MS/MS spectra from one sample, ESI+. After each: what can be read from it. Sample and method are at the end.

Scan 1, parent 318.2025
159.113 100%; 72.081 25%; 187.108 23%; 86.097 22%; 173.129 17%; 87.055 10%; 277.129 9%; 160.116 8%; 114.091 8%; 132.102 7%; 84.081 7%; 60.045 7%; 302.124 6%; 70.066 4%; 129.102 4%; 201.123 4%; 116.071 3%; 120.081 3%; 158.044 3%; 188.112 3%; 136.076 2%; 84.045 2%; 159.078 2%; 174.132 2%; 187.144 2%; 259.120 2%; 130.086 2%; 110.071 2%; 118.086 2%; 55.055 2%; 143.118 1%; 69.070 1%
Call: [M+H]+ of C14H27N3O5; a weak lead is Ser-Val-Leu, CC(C)CC(NC(=O)C(NC(=O)C(N)CO)C(C)C)C(=O)O or something close to it. Class: Carboxylic acids and derivatives. Confidence 0.51. It comes off at 1.7 min.
Chance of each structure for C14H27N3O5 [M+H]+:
  Ser-Val-Ile, CCC(C)C(NC(=O)C(NC(=O)C(N)CO)C(C)C)C(=O)O 0.20
  Ser-Val-Leu, CC(C)CC(NC(=O)C(NC(=O)C(N)CO)C(C)C)C(=O)O 0.15
  Ser-Leu-Val, CC(C)CC(NC(=O)C(N)CO)C(=O)NC(C(=O)O)C(C)C 0.07
  none of these 0.58
Assigned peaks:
  60.045 C2H6NO+
  70.066 C4H8N+
  72.081 C4H10N+
  84.081 C5H10N+
  86.097 C5H12N+
  87.055 C3H7N2O+
  114.091 C6H12NO+
  132.102 C6H14NO2+
  159.113 C7H15N2O2+
  173.129 C8H17N2O2+
  187.108 C8H15N2O3+

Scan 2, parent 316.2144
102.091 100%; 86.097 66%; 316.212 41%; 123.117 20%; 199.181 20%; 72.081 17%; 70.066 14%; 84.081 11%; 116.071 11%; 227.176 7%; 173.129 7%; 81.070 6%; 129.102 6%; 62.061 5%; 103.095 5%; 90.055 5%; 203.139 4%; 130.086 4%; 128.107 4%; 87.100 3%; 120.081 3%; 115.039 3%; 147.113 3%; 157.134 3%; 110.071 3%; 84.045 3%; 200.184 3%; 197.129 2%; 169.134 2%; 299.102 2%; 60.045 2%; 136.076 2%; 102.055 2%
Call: Fragments with one fitting formula: 129.102 C6H13N2O+, 123.117 C9H15+, 116.071 C5H10NO2+, 102.091 C5H12NO+, 86.097 C5H12N+, 84.081 C5H10N+, 81.070 C6H9+, 72.081 C4H10N+, 70.066 C4H8N+, 62.061 C2H8NO+. Commonly read as 86.097 (leucine or isoleucine immonium), though other structures fit. It comes off at 1.7 min.

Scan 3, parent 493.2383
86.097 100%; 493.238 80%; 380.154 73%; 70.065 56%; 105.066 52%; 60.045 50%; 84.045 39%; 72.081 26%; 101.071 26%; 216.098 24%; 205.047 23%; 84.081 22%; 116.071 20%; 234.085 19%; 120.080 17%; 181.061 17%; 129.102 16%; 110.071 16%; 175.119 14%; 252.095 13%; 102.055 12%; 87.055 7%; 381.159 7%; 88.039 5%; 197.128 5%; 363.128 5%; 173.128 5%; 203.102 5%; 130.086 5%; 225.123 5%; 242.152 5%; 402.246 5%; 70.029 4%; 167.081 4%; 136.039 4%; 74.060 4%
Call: Ion C20H34N6NaO7+, likely [M+Na]+ of C20H34N6O7; structure open. A better scan would help confirm this. Confidence 0.88. It comes off at 1.7 min.
Assigned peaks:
  60.045 C2H6NO+
  70.029 C3H4NO+
  70.065 C4H8N+
  72.081 C4H10N+
  74.060 C3H8NO+
  84.045 C4H6NO+
  84.081 C5H10N+
  86.097 C5H12N+
  87.055 C3H7N2O+
  88.039 C3H6NO2+
  101.071 C4H9N2O+
  102.055 C4H8NO2+
  105.066 C3H9N2O2+
  110.071 C5H8N3+
  116.071 C5H10NO2+
  120.080 C8H10N+
  129.102 C6H13N2O+
  130.086 C6H12NO2+
  136.039 C7H6NO2+
  167.081 C8H11N2O2+
  173.128 C8H17N2O2+
  175.119 C6H15N4O2+
  181.061 C8H9N2O3+
  197.128 C10H17N2O2+
  216.098 C8H14N3O4+
  225.123 C11H17N2O3+
  234.085 C9H13N3NaO3+
  242.152 C14H21NNaO+
  363.128 C14H20N4NaO6+
  380.154 C14H23N5NaO6+
  402.246 C19H33N5NaO3+
  493.238 C20H34N6NaO7+ precursor

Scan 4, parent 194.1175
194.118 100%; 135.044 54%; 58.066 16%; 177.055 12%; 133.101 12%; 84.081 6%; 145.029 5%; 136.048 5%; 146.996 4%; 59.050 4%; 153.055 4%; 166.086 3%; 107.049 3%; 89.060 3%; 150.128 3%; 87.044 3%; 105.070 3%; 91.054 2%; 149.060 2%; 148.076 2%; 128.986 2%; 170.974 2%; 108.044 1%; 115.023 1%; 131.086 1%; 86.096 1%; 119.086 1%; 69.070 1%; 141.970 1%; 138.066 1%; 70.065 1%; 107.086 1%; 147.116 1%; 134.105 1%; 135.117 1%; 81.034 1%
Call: Ion C11H16NO2+, likely [M+H]+ of C11H15NO2; structure open. Confidence 0.82. It comes off at 1.8 min.
Assigned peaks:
  58.066 C3H8N+
  59.050 C3H7O+
  84.081 C5H10N+
  87.044 C4H7O2+
  91.054 C7H7+
  105.070 C8H9+
  107.049 C7H7O+
  133.101 C10H13+
  135.044 C8H7O2+
  149.060 C9H9O2+
  150.128 C10H16N+
  166.086 C9H12NO2+
  194.118 C11H16NO2+ precursor

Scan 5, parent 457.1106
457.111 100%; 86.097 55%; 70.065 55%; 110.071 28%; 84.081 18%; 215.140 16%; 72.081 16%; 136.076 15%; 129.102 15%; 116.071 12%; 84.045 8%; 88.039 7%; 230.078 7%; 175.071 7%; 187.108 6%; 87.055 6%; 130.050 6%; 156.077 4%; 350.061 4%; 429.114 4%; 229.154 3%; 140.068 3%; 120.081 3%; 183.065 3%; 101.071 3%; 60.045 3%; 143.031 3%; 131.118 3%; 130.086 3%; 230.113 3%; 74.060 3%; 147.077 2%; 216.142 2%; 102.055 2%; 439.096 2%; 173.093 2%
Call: [M+H]+ of C17H21N4O9P; a weak lead is flavin mononucleotide, Cc1cc2nc3c(O)nc(=O)nc-3n(CC(O)C(O)C(O)COP(=O)(O)O)c2cc1C or something close to it. A better scan would help confirm this. Confidence 0.55. It comes off at 1.6 min.
Chance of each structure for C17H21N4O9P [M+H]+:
  flavin mononucleotide, Cc1cc2nc3c(O)nc(=O)nc-3n(CC(O)C(O)C(O)COP(=O)(O)O)c2cc1C 0.26
  Cc1cc2nc3c(=O)[nH]c(=O)nc-3n(CC(O)C(OP(=O)(O)O)C(O)CO)c2cc1C 0.06
  Cc1ccc2c(nc3c(=O)[nH]c(=O)nc-3n2CC(O)C(O)C(O)COP(=O)(O)O)c1C 0.03
  Cc1cc2nc3c(=O)[nH]c(=O)nc-3n(CC(O)C(O)C(CO)OP(=O)(O)O)c2cc1C 0.03
  none of these 0.62
Assigned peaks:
  60.045 C2H6NO+
  70.065 C4H8N+
  72.081 C4H10N+
  74.060 C3H8NO+
  84.045 C4H6NO+
  84.081 C5H10N+
  86.097 C5H12N+
  87.055 C3H7N2O+
  88.039 C3H6NO2+
  101.071 C4H9N2O+
  102.055 C4H8NO2+
  110.071 C5H8N3+
  116.071 C5H10NO2+
  120.081 C8H10N+
  129.102 C6H13N2O+
  130.050 C5H8NO3+
  130.086 C6H12NO2+
  131.118 C6H15N2O+
  136.076 C8H10NO+
  147.077 C5H11N2O3+
  156.077 C6H10N3O2+
  175.071 C6H11N2O4+
  187.108 C8H15N2O3+
  230.113 C9H16N3O4+
  457.111 C17H22N4O9P+ precursor

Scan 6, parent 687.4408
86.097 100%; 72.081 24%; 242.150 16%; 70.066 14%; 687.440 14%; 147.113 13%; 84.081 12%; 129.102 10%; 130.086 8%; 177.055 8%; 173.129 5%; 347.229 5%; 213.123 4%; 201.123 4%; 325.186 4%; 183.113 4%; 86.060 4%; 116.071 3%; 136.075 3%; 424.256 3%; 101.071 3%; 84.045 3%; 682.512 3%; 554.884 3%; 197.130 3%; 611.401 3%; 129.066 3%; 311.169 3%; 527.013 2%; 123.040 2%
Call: Best ion formula, uncertain: C31H59N8O9+. Confidence 0.66. It comes off at 1.8 min.
Assigned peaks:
  70.066 C4H8N+
  72.081 C4H10N+
  84.081 C5H10N+
  86.097 C5H12N+
  129.102 C6H13N2O+
  130.086 C6H12NO2+
  147.113 C6H15N2O2+
  173.129 C8H17N2O2+
  177.055 C10H9O3+
  183.113 C9H15N2O2+
  201.123 C9H17N2O3+
  213.123 C10H17N2O3+
  242.150 C11H20N3O3+
  687.440 C31H59N8O9+ precursor

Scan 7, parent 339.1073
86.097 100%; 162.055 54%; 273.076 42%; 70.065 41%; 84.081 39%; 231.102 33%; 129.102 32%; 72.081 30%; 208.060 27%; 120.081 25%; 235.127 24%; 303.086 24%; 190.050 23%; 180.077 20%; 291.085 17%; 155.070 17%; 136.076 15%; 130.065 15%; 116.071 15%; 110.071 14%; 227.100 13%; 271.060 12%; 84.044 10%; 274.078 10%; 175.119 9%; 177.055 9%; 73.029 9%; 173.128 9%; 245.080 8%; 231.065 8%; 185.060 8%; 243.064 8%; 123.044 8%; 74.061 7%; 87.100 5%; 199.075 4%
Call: Losses from the precursor: 2 H2O to 303.086. Fragments with one fitting formula: 155.070 C8H11O3+, 130.065 C9H8N+, 129.102 C6H13N2O+, 123.044 C7H7O2+, 120.081 C8H10N+, 116.071 C5H10NO2+, 110.071 C5H8N3+, 86.097 C5H12N+, 84.081 C5H10N+, 84.044 C4H6NO+, 74.061 C3H8NO+, 73.029 C3H5O2+, 72.081 C4H10N+, 70.065 C4H8N+. Commonly read as 130.065 (indole methylene), 120.081 (phenylalanine immonium), 86.097 (leucine or isoleucine immonium), though other structures fit. It comes off at 1.7 min.

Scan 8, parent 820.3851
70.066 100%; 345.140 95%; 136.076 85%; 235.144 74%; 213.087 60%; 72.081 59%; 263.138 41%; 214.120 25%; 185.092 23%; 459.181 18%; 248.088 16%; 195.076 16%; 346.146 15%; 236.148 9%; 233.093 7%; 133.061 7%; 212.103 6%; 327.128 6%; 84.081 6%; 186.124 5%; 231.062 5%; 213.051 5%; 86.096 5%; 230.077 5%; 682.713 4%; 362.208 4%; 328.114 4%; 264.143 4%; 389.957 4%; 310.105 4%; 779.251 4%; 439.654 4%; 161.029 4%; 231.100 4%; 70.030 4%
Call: Best ion formula, uncertain: C36H54N9O13+. Confidence 0.69. It comes off at 1.8 min.
Assigned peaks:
  70.066 C4H8N+
  72.081 C4H10N+
  84.081 C5H10N+
  86.096 C5H12N+
  133.061 C4H9N2O3+
  136.076 C8H10NO+
  185.092 C8H13N2O3+
  186.124 C8H16N3O2+
  195.076 C9H11N2O3+
  212.103 C9H14N3O3+
  213.087 C9H13N2O4+
  230.077 C8H12N3O5+
  233.093 C12H13N2O3+
  235.144 C13H19N2O2+
  248.088 C8H14N3O6+
  263.138 C14H19N2O3+

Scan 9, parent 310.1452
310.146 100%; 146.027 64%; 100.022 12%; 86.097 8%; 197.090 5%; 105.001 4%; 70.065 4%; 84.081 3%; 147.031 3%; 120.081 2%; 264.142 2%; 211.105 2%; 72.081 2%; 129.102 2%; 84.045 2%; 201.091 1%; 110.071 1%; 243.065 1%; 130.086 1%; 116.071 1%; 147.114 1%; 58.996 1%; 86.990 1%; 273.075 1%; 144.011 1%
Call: Fragments with one fitting formula: 86.097 C5H12N+, 70.065 C4H8N+. It comes off at 1.6 min.

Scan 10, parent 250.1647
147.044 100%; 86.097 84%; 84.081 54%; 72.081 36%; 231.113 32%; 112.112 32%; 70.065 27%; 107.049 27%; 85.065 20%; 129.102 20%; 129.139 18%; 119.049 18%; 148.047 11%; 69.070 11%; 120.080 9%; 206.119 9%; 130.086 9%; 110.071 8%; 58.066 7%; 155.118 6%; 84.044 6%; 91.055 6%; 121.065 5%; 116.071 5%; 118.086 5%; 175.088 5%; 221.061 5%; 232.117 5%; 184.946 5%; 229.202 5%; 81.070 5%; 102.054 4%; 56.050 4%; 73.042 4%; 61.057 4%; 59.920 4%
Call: Best ion formula, uncertain: C11H24NO5+. Another ion of the same compound would help confirm this. Confidence 0.67. It comes off at 1.7 min.
Assigned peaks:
  56.050 C3H6N+
  58.066 C3H8N+
  69.070 C5H9+
  70.065 C4H8N+
  72.081 C4H10N+
  81.070 C6H9+
  84.044 C4H6NO+
  84.081 C5H10N+
  85.065 C5H9O+
  86.097 C5H12N+
  91.055 C7H7+
  102.054 C4H8NO2+
  107.049 C7H7O+
  112.112 C7H14N+
  116.071 C5H10NO2+
  118.086 C5H12NO2+
  119.049 C8H7O+
  120.080 C8H10N+
  121.065 C8H9O+
  130.086 C6H12NO2+

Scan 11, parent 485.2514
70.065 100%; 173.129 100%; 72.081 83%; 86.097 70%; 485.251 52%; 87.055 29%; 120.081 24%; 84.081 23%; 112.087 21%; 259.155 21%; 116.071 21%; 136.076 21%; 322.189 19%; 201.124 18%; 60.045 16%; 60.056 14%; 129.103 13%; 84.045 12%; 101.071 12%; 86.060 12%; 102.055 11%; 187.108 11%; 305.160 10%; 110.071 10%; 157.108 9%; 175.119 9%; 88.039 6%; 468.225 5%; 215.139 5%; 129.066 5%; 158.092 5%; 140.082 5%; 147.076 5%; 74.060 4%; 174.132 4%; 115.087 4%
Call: [M+H]+ of C24H32N6O5; a weak lead is Arg-Phe-Tyr, NC(N)=NCCCC(N)C(=O)NC(Cc1ccccc1)C(=O)NC(Cc1ccc(O)cc1)C(=O)O or something close to it. Class: Polypeptides. Confidence 0.54. It comes off at 1.7 min.
Chance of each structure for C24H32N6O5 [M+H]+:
  Arg-Phe-Tyr, NC(N)=NCCCC(N)C(=O)NC(Cc1ccccc1)C(=O)NC(Cc1ccc(O)cc1)C(=O)O 0.54
  none of these 0.46
Assigned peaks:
  60.045 C2H6NO+
  70.065 C4H8N+
  72.081 C4H10N+
  74.060 C3H8NO+
  84.045 C4H6NO+
  84.081 C5H10N+
  86.060 C4H8NO+
  86.097 C5H12N+
  87.055 C3H7N2O+
  88.039 C3H6NO2+
  101.071 C4H9N2O+
  102.055 C4H8NO2+
  110.071 C5H8N3+
  112.087 C5H10N3+
  115.087 C5H11N2O+
  116.071 C5H10NO2+
  120.081 C8H10N+
  129.066 C5H9N2O2+
  129.103 C6H13N2O+
  136.076 C8H10NO+
  140.082 C6H10N3O+
  147.076 C5H11N2O3+
  157.108 C6H13N4O+
  158.092 C6H12N3O2+
  173.129 C8H17N2O2+
  175.119 C6H15N4O2+
  187.108 C8H15N2O3+
  201.124 C9H17N2O3+
  215.139 C10H19N2O3+
  305.160 C15H21N4O3+
  468.225 C24H30N5O5+
  485.251 C24H33N6O5+ precursor

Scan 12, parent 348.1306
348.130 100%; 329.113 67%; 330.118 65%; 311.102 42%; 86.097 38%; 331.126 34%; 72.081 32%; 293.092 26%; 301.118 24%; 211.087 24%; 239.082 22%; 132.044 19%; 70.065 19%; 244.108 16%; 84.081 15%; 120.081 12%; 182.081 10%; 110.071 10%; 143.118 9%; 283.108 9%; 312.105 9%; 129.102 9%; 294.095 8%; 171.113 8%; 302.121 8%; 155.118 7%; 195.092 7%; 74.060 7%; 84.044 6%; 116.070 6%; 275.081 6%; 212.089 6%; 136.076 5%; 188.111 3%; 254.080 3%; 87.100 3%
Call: Tentative formulas, best first: C15H18N5O5+, score 0.31. Fragments with one fitting formula: 155.118 C8H15N2O+, 136.076 C8H10NO+, 120.081 C8H10N+, 116.070 C5H10NO2+, 110.071 C5H8N3+, 86.097 C5H12N+, 84.081 C5H10N+, 84.044 C4H6NO+, 74.060 C3H8NO+, 72.081 C4H10N+, 70.065 C4H8N+. Commonly read as 120.081 (phenylalanine immonium), 86.097 (leucine or isoleucine immonium), 84.081 (lysine or pipecolate immonium), though other structures fit. It comes off at 1.8 min.

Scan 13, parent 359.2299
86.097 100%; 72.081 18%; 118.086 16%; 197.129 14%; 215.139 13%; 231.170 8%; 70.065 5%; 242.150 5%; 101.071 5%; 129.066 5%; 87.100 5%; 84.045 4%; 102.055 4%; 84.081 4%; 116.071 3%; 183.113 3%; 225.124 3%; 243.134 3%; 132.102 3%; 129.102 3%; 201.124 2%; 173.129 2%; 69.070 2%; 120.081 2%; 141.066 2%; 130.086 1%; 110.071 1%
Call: [M+H]+ of C16H30N4O5; a weak lead is Ile-Gln-Val, CCC(C)C(N)C(=O)NC(CCC(N)=O)C(=O)NC(C(=O)O)C(C)C or something close to it. Class: Carboxylic acids and derivatives. Confidence 0.52. It comes off at 1.8 min.
Chance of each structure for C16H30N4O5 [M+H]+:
  Ile-Gln-Val, CCC(C)C(N)C(=O)NC(CCC(N)=O)C(=O)NC(C(=O)O)C(C)C 0.38
  Leu-Gln-Val, CC(C)CC(N)C(=O)NC(CCC(N)=O)C(=O)NC(C(=O)O)C(C)C 0.11
  none of these 0.51
Assigned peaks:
  70.065 C4H8N+
  72.081 C4H10N+
  84.045 C4H6NO+
  86.097 C5H12N+
  101.071 C4H9N2O+
  118.086 C5H12NO2+
  129.066 C5H9N2O2+
  197.129 C10H17N2O2+
  215.139 C10H19N2O3+
  231.170 C11H23N2O3+
  242.150 C11H20N3O3+

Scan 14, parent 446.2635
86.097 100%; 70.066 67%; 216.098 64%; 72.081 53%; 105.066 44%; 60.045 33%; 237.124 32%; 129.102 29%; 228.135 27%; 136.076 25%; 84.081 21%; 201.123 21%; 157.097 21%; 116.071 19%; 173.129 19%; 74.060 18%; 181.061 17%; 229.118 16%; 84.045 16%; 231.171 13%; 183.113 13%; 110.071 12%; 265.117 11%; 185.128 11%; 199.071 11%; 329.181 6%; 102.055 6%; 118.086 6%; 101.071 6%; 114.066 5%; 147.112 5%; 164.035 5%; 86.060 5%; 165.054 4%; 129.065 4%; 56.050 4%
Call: Tentative formulas, best first: C24H36N3O5+, score 0.09. Fragments with one fitting formula: 157.097 C7H13N2O2+, 147.112 C6H15N2O2+, 129.102 C6H13N2O+, 118.086 C5H12NO2+, 116.071 C5H10NO2+, 114.066 C4H8N3O+, 110.071 C5H8N3+, 105.066 C3H9N2O2+, 102.055 C4H8NO2+, 101.071 C4H9N2O+, 86.097 C5H12N+, 84.081 C5H10N+, 84.045 C4H6NO+, 74.060 C3H8NO+, 72.081 C4H10N+, 70.066 C4H8N+, 60.045 C2H6NO+. Commonly read as 86.097 (leucine or isoleucine immonium), 84.081 (lysine or pipecolate immonium), 84.045 (glutamate or glutamine fragment), though other structures fit. It comes off at 1.6 min.

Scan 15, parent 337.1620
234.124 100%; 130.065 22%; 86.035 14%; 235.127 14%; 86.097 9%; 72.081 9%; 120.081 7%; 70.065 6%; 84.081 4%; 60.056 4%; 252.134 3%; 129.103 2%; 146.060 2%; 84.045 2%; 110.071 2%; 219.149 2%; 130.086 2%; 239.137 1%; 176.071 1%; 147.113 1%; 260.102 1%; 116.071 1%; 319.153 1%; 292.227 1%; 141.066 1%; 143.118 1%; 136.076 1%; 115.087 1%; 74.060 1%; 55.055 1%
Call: Best ion formula, uncertain: C14H21N6O4+. Another ion of the same compound would help confirm this. Confidence 0.66. It comes off at 1.6 min.
Assigned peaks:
  70.065 C4H8N+
  72.081 C4H10N+
  84.081 C5H10N+
  86.097 C5H12N+
  120.081 C8H10N+
  130.065 C9H8N+
  234.124 C12H16N3O2+

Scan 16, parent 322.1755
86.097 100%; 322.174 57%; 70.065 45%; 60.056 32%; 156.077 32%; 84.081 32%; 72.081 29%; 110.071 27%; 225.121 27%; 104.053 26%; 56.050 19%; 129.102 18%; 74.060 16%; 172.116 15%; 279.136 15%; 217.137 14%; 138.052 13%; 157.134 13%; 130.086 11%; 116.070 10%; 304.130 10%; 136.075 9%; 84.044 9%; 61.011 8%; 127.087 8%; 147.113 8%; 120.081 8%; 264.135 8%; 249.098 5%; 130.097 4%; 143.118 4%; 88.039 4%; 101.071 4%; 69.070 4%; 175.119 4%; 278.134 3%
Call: Best ion formula, uncertain: C14H25N3NaO4+. Confidence 0.54. It comes off at 1.6 min.
Assigned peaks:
  56.050 C3H6N+
  70.065 C4H8N+
  72.081 C4H10N+
  74.060 C3H8NO+
  84.044 C4H6NO+
  84.081 C5H10N+
  86.097 C5H12N+
  88.039 C3H6NO2+
  110.071 C5H8N3+
  116.070 C5H10NO2+
  120.081 C8H10N+
  127.087 C6H11N2O+
  129.102 C6H13N2O+
  130.086 C6H12NO2+
  130.097 C5H12N3O+
  136.075 C8H10NO+
  138.052 C5H9NNaO2+
  143.118 C7H15N2O+
  147.113 C6H15N2O2+
  156.077 C6H10N3O2+
  157.134 C8H17N2O+
  225.121 C9H18N2NaO3+
  322.174 C14H25N3NaO4+ precursor

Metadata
Organism or sample type: Mus musculus
Mass spectrometer: Q Exactive
Preparation in this study: C18 reversed-phase UHPLC with Thermo Q Exactive, positive polarity LC-MS/MS.
Study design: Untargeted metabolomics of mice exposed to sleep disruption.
Strain: C57BL/6N
Treatment: sleep disruption (group not specified)
Method: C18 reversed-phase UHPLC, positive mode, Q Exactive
Project: ONR MouseStudy
